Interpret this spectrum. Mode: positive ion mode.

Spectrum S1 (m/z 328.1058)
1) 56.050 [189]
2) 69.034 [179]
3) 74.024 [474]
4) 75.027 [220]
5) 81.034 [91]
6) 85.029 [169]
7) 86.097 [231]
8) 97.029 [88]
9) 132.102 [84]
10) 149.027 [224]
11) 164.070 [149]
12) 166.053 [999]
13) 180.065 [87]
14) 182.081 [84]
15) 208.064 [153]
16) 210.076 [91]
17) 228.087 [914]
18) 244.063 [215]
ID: Mass differences fit C6H10O5 to 166.053. Fragments with one fitting formula: 97.029 C5H5O2+, 86.097 C5H12N+, 85.029 C4H5O2+, 81.034 C5H5O+, 74.024 C2H4NO2+, 69.034 C4H5O+, 56.050 C3H6N+. Commonly read as 86.097 (leucine or isoleucine immonium), though other structures fit. Formula candidates: C11H22NO8S+ (score 0.45, explains 85%); C13H19N3O5P+ (score 0.15, explains 85%). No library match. RT 0.5 min.

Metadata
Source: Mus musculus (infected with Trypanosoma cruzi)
Acquired on: Q Exactive
Health: acute Chagas disease
Latitude and longitude as deposited: 35.19 N, 97.44 W
Extract: methanol (100%)
Material: blood plasma
Treatment: carnitine
Method: polar C18, positive mode, Q Exactive
Title: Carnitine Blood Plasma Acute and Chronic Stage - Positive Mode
